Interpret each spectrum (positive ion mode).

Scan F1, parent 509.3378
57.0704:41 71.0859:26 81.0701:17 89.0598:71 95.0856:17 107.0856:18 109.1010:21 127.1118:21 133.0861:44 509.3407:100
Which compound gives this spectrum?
Low-mass fragments fit 89.0598 C4H9O2+, 71.0859 C5H11+, 57.0704 C4H9+. Often a marker: 89.0598 (polyethylene glycol unit); isomers are possible. tR 5.2 min.

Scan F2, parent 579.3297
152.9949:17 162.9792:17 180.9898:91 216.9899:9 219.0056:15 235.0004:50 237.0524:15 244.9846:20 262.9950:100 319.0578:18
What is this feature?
Ion formula probably C28H52O10P+. Confidence 0.67. tR 5.0 min.

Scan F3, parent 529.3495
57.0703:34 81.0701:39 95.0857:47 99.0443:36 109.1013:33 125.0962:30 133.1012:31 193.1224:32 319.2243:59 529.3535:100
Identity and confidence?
C30H50NaO6+; most likely C30H50O6 as [M+Na]+. No structure assigned. Confidence 0.78. tR 5.0 min.

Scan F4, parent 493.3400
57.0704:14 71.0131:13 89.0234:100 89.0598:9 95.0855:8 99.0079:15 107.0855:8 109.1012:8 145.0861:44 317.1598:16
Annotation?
Low-mass fragments fit 99.0079 C4H3O3+, 89.0234 C3H5O3+, 57.0704 C4H9+. Candidate ion formulas, none certain: C26H45N4O5+ 0.14. tR 5.0 min.

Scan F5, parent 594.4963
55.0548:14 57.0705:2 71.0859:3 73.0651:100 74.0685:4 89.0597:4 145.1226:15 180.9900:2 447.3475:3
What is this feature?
Ion formula probably C32H68NO8+. Confidence 0.52. tR 5.2 min.
Chance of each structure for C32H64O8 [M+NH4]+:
- 1,6,11,16,21,26,31,36-octaoxacyclotetracontane, C1CCOCCCCOCCCCOCCCCOCCCCOCCCCOCCCCOCCCCOC1: 0.32
- not listed: 0.68

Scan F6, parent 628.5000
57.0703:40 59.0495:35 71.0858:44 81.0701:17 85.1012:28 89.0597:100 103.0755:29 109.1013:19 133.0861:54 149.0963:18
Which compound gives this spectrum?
C32H70NO10+; most likely C32H66O10 as [M+NH4]+. No structure assigned. Confidence 0.84. tR 5.0 min.
Chance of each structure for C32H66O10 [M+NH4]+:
- CCCCCCCCCCCCCCOCCOCCOCCOCCOCCOCCOCCOCCOCCO: 0.30
- CCCCCCCCCCCCOCC(CC)OCCOCCOCCOCCOCCOCCOCCOCCO: 0.09
- CCCCCCCCCCCCOCCCCOCCOCCOCCOCCOCCOCCOCCOCCO: 0.09
- not listed: 0.52

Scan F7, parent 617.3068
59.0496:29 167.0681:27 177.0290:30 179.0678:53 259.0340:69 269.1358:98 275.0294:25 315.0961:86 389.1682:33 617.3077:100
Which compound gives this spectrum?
Low-mass fragments fit 59.0496 C3H7O+. tR 5.1 min.

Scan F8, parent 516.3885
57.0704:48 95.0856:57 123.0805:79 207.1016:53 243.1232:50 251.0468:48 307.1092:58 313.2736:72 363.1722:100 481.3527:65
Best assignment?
Precursor loses H2O + NH3 to 481.3527. Ion formula C28H54NO7+; adduct and structure open. Class: Glycerolipids. Confidence 0.98. tR 5.2 min.

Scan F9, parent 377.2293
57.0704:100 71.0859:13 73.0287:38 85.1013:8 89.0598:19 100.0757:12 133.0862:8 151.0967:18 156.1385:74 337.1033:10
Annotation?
Low-mass fragments fit 89.0598 C4H9O2+, 73.0287 C3H5O2+, 57.0704 C4H9+. Often a marker: 89.0598 (polyethylene glycol unit); isomers are possible. Candidate ion formulas, none certain: C17H33N2O7+ 0.08. tR 5.1 min.

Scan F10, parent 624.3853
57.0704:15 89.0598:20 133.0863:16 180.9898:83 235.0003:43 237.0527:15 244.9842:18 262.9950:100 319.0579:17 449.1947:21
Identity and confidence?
Low-mass fragments fit 89.0598 C4H9O2+, 57.0704 C4H9+. Often a marker: 89.0598 (polyethylene glycol unit); isomers are possible. Candidate ion formulas, none certain: C30H59NO10P+ 0.27. tR 5.1 min.

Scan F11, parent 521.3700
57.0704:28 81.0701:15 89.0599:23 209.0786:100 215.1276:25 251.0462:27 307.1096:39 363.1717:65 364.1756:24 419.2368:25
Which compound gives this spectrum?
Low-mass fragments fit 89.0599 C4H9O2+, 81.0701 C6H9+, 57.0704 C4H9+. Often a marker: 89.0599 (polyethylene glycol unit); isomers are possible. tR 5.2 min.

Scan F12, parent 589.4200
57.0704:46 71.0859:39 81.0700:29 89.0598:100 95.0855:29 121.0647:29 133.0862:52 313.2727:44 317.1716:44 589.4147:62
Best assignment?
Low-mass fragments fit 89.0598 C4H9O2+, 71.0859 C5H11+, 57.0704 C4H9+. Often a marker: 89.0598 (polyethylene glycol unit); isomers are possible. Candidate ion formulas, none certain: C32H62O7P+ 0.21. tR 5.0 min.

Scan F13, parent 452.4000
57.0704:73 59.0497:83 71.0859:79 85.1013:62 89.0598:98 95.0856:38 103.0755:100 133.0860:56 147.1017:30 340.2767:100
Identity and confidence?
Low-mass fragments fit 89.0598 C4H9O2+, 71.0859 C5H11+, 59.0497 C3H7O+. Often a marker: 89.0598 (polyethylene glycol unit); isomers are possible. tR 5.1 min.

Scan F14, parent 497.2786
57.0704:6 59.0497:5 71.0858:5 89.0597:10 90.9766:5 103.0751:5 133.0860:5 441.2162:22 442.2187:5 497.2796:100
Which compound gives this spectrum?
Precursor loses C4H8 to 441.2162. C28H43NaO4P+; most likely C28H43O4P as [M+Na]+. No structure assigned. Class: Organic phosphoric acids and derivatives. Another ion of the same compound would help confirm this. Confidence 0.84. tR 5.2 min.

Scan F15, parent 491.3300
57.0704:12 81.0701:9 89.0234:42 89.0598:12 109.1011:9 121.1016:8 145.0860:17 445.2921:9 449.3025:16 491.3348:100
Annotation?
Ion formula probably C27H48NaO6+. Another ion of the same compound would help confirm this. Confidence 0.67. tR 5.0 min.

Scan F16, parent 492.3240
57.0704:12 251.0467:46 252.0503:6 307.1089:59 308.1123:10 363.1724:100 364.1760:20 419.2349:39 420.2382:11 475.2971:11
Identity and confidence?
Precursor loses NH3 to 475.2971. [M+NH4]+ of C28H43O4P; best candidate, uncertain: bis(2,4-ditert-butylphenyl) hydrogen phosphate, CC(C)(C)c1ccc(OP(=O)(O)Oc2ccc(C(C)(C)C)cc2C(C)(C)C)c(C(C)(C)C)c1. Confidence 0.64. tR 5.2 min.
Chance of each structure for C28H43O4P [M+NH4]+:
- bis(2,4-ditert-butylphenyl) hydrogen phosphate, CC(C)(C)c1ccc(OP(=O)(O)Oc2ccc(C(C)(C)C)cc2C(C)(C)C)c(C(C)(C)C)c1: 0.64
- bis(2,6-ditert-butylphenyl) hydrogen phosphate, CC(C)(C)c1cccc(C(C)(C)C)c1OP(=O)(O)Oc1c(C(C)(C)C)cccc1C(C)(C)C: 0.04
- bis(3,5-ditert-butylphenyl) hydrogen phosphate, CC(C)(C)c1cc(OP(=O)(O)Oc2cc(C(C)(C)C)cc(C(C)(C)C)c2)cc(C(C)(C)C)c1: 0.03
- not listed: 0.29

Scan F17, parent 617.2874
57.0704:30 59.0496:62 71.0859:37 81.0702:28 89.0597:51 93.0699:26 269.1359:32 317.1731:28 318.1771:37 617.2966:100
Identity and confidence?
Low-mass fragments fit 89.0597 C4H9O2+, 71.0859 C5H11+, 59.0496 C3H7O+. Often a marker: 89.0597 (polyethylene glycol unit); isomers are possible. tR 5.1 min.

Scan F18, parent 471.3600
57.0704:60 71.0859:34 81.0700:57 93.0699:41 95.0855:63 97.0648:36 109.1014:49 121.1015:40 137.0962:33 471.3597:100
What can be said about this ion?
Low-mass fragments fit 95.0855 C7H11+, 81.0700 C6H9+, 57.0704 C4H9+. tR 5.1 min.

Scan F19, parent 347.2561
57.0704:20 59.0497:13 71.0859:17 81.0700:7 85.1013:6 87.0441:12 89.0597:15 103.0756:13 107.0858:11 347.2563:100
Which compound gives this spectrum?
Ion formula probably C22H35O3+. A better scan would help confirm this. Confidence 0.70. tR 5.1 min.

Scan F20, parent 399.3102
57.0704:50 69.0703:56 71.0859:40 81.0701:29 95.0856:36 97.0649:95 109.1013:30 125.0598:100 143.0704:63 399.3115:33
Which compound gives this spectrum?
Ion formula probably C23H43O5+. Confidence 0.74. tR 5.2 min.

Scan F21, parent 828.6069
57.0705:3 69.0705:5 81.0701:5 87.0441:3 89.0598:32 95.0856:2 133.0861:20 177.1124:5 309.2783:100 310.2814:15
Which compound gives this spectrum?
Tentatively CCCCCCCCC=CCCCCCCCC(=O)OCCOCCOCCOCCOCCOCCOCCOCCOCCOCCOCCOCCO or a related isomer (C42H82O14, [M+NH4]+). Confidence 0.68. tR 5.2 min.
Chance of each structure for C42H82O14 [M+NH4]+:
- CCCCCCCCC=CCCCCCCCC(=O)OCCOCCOCCOCCOCCOCCOCCOCCOCCOCCOCCOCCO: 0.68
- not listed: 0.32

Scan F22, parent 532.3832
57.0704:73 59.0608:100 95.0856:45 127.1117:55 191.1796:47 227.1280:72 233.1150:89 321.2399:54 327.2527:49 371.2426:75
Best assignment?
Ion formula probably C28H54NO8+. Confidence 0.82. tR 5.2 min.

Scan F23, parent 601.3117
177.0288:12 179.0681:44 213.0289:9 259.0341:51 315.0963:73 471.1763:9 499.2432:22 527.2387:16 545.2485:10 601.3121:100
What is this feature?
Precursor loses C4H8 to 545.2485. C28H51NaO10P+; most likely C28H51O10P as [M+Na]+. No structure assigned. Confidence 0.84. tR 5.0 min.

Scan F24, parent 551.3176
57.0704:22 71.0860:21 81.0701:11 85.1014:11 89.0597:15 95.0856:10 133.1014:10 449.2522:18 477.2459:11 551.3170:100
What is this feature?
Ion formula probably C28H48NaO9+. A better scan would help confirm this. Confidence 0.73. tR 5.1 min.

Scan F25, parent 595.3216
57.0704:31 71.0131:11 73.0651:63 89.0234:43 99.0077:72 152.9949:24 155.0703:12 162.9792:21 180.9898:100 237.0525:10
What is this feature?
Ion formula probably C28H52O11P+. Confidence 0.65. tR 5.1 min.

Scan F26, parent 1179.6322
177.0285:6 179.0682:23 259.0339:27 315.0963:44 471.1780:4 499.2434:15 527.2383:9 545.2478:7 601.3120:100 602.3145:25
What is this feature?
Ion formula C56H102NaO20P2+; adduct and structure open. Another ion of the same compound would help confirm this. Some main peaks are unassigned, so the spectrum may be mixed. tR 5.1 min.

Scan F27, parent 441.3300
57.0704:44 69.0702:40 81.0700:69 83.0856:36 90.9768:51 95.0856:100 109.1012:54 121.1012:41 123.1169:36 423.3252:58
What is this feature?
Low-mass fragments fit 109.1012 C8H13+, 95.0856 C7H11+, 81.0700 C6H9+. Candidate ion formulas, none certain: C24H45N2O5+ 0.11. tR 5.1 min.

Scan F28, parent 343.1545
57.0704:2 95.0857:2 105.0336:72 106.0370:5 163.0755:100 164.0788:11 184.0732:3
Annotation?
[M+H]+ of C20H22O5; best candidate, uncertain: Di(propylene glycol) dibenzoate, CC(COCC(C)OC(=O)c1ccccc1)OC(=O)c1ccccc1. Confidence 0.61. tR 5.1 min.
Chance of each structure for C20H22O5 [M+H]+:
- Di(propylene glycol) dibenzoate, CC(COCC(C)OC(=O)c1ccccc1)OC(=O)c1ccccc1: 0.61
- 2-(2-benzoyloxypropoxy)propyl benzoate, CC(COC(=O)c1ccccc1)OCC(C)OC(=O)c1ccccc1: 0.11
- 3-(3-benzoyloxypropoxy)propyl benzoate, O=C(OCCCOCCCOC(=O)c1ccccc1)c1ccccc1: 0.10
- 2-(1-benzoyloxypropan-2-yloxy)propyl benzoate, CC(COC(=O)c1ccccc1)OC(C)COC(=O)c1ccccc1: 0.09
- not listed: 0.09

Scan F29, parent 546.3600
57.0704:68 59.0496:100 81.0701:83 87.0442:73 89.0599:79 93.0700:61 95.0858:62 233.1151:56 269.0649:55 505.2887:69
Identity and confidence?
Ion formula probably C28H52NO9+. A better scan would help confirm this. Confidence 0.61. tR 5.2 min.

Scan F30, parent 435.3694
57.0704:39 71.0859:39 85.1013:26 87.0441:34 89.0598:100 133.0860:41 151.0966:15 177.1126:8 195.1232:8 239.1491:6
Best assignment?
Ion formula probably C24H51O6+. Confidence 0.55. tR 5.1 min.
Chance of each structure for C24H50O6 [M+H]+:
- CCCCCCCCCCCCCCOCCOCCOCCOCCOCCO: 0.43
- not listed: 0.57

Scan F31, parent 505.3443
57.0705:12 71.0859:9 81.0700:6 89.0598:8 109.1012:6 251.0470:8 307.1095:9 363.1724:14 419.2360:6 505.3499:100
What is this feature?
Low-mass fragments fit 89.0598 C4H9O2+, 71.0859 C5H11+, 57.0705 C4H9+. Often a marker: 89.0598 (polyethylene glycol unit); isomers are possible. tR 5.2 min.

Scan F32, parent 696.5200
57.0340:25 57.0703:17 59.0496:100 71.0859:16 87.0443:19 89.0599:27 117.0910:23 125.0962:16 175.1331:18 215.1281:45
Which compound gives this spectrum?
Ion formula probably C36H74NO11+. A better scan would help confirm this. Confidence 0.69. tR 5.1 min.

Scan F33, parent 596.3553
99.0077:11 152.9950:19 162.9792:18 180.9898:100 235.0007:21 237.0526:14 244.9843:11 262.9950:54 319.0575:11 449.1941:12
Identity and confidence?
C28H55NO10P+; most likely C28H51O10P as [M+NH4]+. No structure assigned. Confidence 0.78. tR 5.1 min.
Chance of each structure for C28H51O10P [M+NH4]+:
- CCCCOC(=O)CC(C(=O)OCCCC)P(=O)(OCCCC)C(CC(=O)OCCCC)C(=O)OCCCC (in silico): 0.16
- not listed: 0.84

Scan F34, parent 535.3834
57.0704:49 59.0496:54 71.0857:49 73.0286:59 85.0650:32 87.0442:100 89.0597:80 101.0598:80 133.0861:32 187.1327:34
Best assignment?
Low-mass fragments fit 89.0597 C4H9O2+, 87.0442 C4H7O2+, 73.0286 C3H5O2+. Often a marker: 89.0597 (polyethylene glycol unit); isomers are possible. Candidate ion formulas, none certain: C28H55O9+ 0.49. tR 5.1 min.

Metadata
Sample origin: Homo sapiens
Instrument: Q Exactive
Time: day 2
Material: oral cavity swab
Method: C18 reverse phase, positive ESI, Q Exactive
Extract: ethanol-water (9:1)
